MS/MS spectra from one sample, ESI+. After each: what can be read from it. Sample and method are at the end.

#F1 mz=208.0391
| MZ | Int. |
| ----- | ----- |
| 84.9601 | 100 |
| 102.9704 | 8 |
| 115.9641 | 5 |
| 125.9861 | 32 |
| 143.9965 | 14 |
Reads as calcium adduct ion (CaC7H10N3O2+). (p = 0.80). Retention 2447 s.

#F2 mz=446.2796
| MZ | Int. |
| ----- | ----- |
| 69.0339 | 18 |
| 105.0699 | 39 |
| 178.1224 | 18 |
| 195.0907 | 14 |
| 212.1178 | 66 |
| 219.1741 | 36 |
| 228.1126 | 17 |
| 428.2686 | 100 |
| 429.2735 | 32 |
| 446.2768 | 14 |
Neutral losses: H2O to 428.2686. Fragments with one fitting formula: 105.0699 C8H9+, 69.0339 C4H5O+. Retention 2451 s.

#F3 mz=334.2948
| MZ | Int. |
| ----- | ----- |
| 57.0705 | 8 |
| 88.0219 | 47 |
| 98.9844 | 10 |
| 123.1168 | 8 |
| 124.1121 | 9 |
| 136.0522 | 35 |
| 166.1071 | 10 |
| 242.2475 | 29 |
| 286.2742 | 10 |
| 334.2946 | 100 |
Fragments with one fitting formula: 124.1121 C8H14N+, 123.1168 C9H15+. Retention 2458 s.

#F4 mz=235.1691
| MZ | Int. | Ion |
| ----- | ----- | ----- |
| 57.0706 | 19 | C4H9+ (loss of C11H14O2) |
| 81.0702 | 5 | C6H9+ (loss of C9H14O2) |
| 93.0701 | 7 | C7H9+ (loss of C8H14O2) |
| 95.0858 | 6 | C7H11+ (loss of C8H12O2) |
| 107.0858 | 5 | C8H11+ (loss of C7H12O2) |
| 119.0491 | 19 | C8H7O+ (loss of C7H16O) |
| 121.1011 | 4 | C9H13+ (loss of C6H10O2) |
| 179.1063 | 24 | C11H15O2+ (loss of C4H8) |
| 194.1169 | 8 |  |
| 235.1686 | 100 | precursor |
Likely formula C15H22O2 ([M+H]+, ion C15H23O2+). (p = 0.86). Retention 2470 s.

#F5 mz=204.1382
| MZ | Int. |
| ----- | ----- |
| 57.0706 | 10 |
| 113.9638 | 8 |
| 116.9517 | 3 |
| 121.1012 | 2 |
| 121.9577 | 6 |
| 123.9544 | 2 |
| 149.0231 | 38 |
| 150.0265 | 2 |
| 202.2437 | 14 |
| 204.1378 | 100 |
Ion formula probably C13H18NO+. Retention 2446 s.

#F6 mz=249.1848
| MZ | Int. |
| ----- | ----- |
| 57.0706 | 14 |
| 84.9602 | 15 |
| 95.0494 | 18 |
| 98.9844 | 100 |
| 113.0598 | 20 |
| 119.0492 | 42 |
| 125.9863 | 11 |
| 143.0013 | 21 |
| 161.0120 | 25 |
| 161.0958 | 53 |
Likely formula C16H24O2 ([M+H]+, ion C16H25O2+). Retention 2451 s.

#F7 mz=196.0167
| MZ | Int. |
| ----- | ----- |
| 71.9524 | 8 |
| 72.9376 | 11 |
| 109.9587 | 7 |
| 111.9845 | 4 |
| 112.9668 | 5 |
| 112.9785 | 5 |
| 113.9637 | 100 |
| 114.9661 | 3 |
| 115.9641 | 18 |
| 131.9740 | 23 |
Likely inorganic or metal-containing ion. (p = 0.80). Retention 2450 s.

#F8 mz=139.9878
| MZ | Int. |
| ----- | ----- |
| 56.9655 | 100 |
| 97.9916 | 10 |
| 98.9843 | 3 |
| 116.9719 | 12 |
Likely inorganic or metal-containing ion. (p = 0.80). Retention 2445 s.

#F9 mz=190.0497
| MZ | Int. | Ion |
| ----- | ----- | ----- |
| 105.9631 | 58 |  |
| 128.0193 | 6 |  |
| 128.9506 | 6 |  |
| 133.1010 | 3 |  |
| 149.0230 | 100 | C8H5O3+ (loss of C2H3N) |
| 149.9523 | 19 |  |
| 150.0264 | 11 |  |
| 166.9871 | 4 |  |
| 167.9628 | 8 |  |
Ion formula probably C10H8NO3+. (p = 0.53). Retention 2453 s.

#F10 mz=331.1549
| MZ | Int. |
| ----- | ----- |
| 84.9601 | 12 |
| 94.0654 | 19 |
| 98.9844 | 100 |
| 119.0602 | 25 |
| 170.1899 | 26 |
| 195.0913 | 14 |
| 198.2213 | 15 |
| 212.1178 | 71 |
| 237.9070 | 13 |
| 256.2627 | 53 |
Fragments with one fitting formula: 119.0602 C7H7N2+, 94.0654 C6H8N+. Retention 2453 s.

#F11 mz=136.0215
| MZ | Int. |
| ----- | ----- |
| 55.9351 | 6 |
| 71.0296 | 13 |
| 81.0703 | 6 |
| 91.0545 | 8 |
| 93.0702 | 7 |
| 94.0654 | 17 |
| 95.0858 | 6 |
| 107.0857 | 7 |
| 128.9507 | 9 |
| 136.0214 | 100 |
Ion formula probably C7H6NS+. This spectrum alone may not be enough to confirm it. Retention 2459 s.

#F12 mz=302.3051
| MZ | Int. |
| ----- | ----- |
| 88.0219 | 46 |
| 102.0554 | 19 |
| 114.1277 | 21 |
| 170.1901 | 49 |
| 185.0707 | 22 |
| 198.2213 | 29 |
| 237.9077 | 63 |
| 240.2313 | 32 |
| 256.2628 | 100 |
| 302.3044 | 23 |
Ion formula probably C18H40NO2+. Retention 2461 s.

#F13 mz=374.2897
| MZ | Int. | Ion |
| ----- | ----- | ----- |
| 69.0338 | 7 | C4H5O+ |
| 88.0759 | 8 | C4H10NO+ |
| 99.0442 | 6 | C5H7O2+ |
| 105.0701 | 6 | C8H9+ |
| 119.0491 | 15 | C8H7O+ |
| 145.0493 | 69 | C6H9O4+ |
| 230.2478 | 11 | C14H32NO+ (loss of C6H8O4) |
| 256.2628 | 100 | C16H34NO+ (loss of C4H6O4) |
| 257.2662 | 19 |  |
| 374.2891 | 60 | precursor |
Ion formula probably C20H40NO5+. (p = 0.64). Retention 2465 s.
Candidates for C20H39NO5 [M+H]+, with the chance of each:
  CCCCCCCCCCCCN(CCO)CCOC(=O)CCC(=O)O (in silico) (13%)
  none of these (87%)

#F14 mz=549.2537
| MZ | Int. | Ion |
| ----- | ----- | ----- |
| 69.0341 | 100 | C4H5O+ |
| 70.0374 | 4 |  |
| 87.0444 | 10 | C4H7O2+ |
| 101.0600 | 4 | C5H9O2+ |
| 119.0702 | 4 |  |
| 155.0700 | 19 | C8H11O3+ |
| 173.0804 | 4 | C8H13O4+ |
| 212.1172 | 3 |  |
| 219.1740 | 7 | C15H23O+ |
Ion formula probably C25H41O13+. Likely class: Carboxylic acids and derivatives. (p = 0.80). Retention 2462 s.

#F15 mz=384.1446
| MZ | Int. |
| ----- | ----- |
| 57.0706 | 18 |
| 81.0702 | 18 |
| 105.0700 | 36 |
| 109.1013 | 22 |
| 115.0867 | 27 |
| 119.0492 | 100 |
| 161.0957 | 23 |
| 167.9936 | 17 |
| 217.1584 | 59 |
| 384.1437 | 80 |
Fragments with one fitting formula: 115.0867 C5H11N2O+, 109.1013 C8H13+, 105.0700 C8H9+, 81.0702 C6H9+. Formula candidates: C22H26NOS2+ 0.22. Retention 2463 s.

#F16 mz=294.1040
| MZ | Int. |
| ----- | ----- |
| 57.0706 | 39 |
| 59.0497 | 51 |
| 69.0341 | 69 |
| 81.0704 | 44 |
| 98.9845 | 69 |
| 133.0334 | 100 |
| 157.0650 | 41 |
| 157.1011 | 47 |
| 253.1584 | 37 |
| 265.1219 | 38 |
Fragments with one fitting formula: 81.0704 C6H9+, 59.0497 C3H7O+. Retention 2466 s.

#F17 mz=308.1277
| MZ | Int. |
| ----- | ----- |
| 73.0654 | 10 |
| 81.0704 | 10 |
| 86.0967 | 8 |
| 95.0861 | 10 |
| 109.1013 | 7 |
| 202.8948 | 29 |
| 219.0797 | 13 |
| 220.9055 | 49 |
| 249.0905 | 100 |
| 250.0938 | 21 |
Fragments with one fitting formula: 109.1013 C8H13+, 95.0861 C7H11+, 86.0967 C5H12N+, 81.0704 C6H9+. Retention 2457 s.

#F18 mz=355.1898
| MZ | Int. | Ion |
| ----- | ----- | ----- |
| 103.0757 | 17 | C5H11O2+ |
| 105.0700 | 43 | C8H9+ |
| 119.0491 | 100 | C8H7O+ |
| 157.0646 | 50 | C11H9O+ (loss of C11H18O3) |
| 159.0800 | 12 | C11H11O+ (loss of C11H16O3) |
| 219.1740 | 62 | C15H23O+ (loss of C7H4O3) |
| 249.9176 | 12 |  |
| 253.1580 | 85 | C18H21O+ (loss of C4H6O3) |
| 254.1614 | 14 |  |
| 267.9284 | 25 |  |
Likely formula C22H26O4 ([M+H]+, ion C22H27O4+). Likely class: Steroids and steroid derivatives. (p = 0.83). Retention 2455 s.
Candidates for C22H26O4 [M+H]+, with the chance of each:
  CC(=O)Oc1ccc2c(c1)C=CC1C2CCC2(C)C(OC(C)=O)CCC12 (in silico) (11%)
  none of these (89%)

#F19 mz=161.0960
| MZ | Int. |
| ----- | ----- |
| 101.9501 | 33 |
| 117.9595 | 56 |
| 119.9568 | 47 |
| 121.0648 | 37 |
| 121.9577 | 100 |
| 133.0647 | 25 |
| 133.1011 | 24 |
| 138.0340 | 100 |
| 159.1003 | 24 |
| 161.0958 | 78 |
Ion formula probably C11H13O+. This spectrum alone may not be enough to confirm it. Much of the strong signal is not assigned to this ion. Retention 2443 s.

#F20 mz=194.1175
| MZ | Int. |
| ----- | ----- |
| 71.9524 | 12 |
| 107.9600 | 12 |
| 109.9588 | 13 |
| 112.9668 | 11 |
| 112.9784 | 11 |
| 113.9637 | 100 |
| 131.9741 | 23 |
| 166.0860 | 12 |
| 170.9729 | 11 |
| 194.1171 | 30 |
Likely formula C11H15NO2 ([M+H]+, ion C11H16NO2+). Much of the strong signal is not assigned to this ion. Retention 2467 s.

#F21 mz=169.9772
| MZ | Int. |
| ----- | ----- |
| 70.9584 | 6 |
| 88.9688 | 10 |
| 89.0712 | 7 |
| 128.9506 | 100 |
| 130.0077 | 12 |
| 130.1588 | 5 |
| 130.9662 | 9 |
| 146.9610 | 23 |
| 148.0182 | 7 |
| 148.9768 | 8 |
Likely inorganic or metal-containing ion. (p = 0.80). Retention 2443 s.

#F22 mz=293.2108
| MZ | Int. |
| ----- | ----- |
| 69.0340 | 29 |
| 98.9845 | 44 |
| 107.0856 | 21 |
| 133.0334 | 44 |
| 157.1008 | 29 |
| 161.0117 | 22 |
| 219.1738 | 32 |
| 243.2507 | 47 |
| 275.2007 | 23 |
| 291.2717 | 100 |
Ion formula probably C18H29O3+. Much of the strong signal is not assigned to this ion. Retention 2462 s.

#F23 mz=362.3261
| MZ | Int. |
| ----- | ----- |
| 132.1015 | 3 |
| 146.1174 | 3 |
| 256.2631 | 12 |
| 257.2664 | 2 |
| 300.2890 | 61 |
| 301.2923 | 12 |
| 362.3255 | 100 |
Likely formula C20H43NO4 ([M+H]+, ion C20H44NO4+). Retention 2453 s.

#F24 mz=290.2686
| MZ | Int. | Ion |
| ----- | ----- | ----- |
| 73.0653 | 15 | C4H9O+ |
| 74.0605 | 11 | C3H8NO+ |
| 88.0761 | 15 | C4H10NO+ |
| 98.9846 | 13 |  |
| 122.0812 | 13 | C4H12NO3+ (loss of C12H24) |
| 219.1738 | 11 |  |
| 237.9083 | 11 |  |
| 242.2473 | 48 | C15H32NO+ (loss of CH4O2) |
| 243.2512 | 12 |  |
| 290.2693 | 100 | precursor |
Ion formula probably C16H36NO3+. (p = 0.87). Retention 2448 s.
Candidates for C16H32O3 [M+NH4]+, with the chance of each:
  16-hydroxypalmitic acid, O=C(O)CCCCCCCCCCCCCCCO (14%)
  hydroxyhexadecanoate, CCCCCCCCCCCCCCC(O)C(=O)O (4%)
  none of these (82%)

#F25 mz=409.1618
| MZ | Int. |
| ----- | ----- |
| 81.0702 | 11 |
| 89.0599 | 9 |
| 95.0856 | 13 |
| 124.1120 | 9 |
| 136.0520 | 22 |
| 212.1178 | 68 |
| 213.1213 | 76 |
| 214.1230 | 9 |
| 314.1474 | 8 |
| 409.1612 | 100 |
Fragments with one fitting formula: 124.1120 C8H14N+, 95.0856 C7H11+, 89.0599 C4H9O2+, 81.0702 C6H9+. Retention 2468 s.

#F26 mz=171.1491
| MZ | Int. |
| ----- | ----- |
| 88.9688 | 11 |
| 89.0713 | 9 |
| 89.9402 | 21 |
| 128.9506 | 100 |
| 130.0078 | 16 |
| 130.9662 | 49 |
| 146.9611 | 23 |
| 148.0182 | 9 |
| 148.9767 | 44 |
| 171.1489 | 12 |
Ion formula probably C9H19N2O+. This spectrum alone may not be enough to confirm it. Much of the strong signal is not assigned to this ion. Retention 2458 s.

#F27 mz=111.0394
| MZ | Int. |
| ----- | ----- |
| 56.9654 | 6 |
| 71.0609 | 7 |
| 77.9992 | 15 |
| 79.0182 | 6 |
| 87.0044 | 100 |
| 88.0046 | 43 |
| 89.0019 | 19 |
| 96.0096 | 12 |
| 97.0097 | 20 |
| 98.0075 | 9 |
No confident match or formula. Retention 2451 s.

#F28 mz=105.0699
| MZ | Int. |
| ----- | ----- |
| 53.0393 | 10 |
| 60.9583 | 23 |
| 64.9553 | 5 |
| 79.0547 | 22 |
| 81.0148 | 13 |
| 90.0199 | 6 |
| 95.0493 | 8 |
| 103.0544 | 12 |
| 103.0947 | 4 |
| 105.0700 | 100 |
The ion is C8H9+. Retention 2445 s.

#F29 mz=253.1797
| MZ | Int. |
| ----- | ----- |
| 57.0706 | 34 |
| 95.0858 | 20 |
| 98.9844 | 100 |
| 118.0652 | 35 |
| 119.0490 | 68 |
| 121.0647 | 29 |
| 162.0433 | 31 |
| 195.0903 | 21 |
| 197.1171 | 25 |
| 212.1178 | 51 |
Ion formula probably C15H25O3+. Much of the strong signal is not assigned to this ion. Retention 2453 s.

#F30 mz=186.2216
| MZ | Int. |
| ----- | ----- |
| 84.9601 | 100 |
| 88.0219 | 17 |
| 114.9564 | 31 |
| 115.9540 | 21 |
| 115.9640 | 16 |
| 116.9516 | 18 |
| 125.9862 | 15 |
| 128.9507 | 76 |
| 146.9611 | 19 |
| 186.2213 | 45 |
The ion is C12H28N+. Possibly formed in the source. Much of the strong signal is not assigned to this ion. Retention 2464 s.

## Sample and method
Organism or sample type: Nelumbo nucifera
MS platform: Q Exactive
Study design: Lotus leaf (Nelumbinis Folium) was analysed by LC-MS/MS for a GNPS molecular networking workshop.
Method: Q Exactive
Material: leaf
Data set: Workshop molecular network
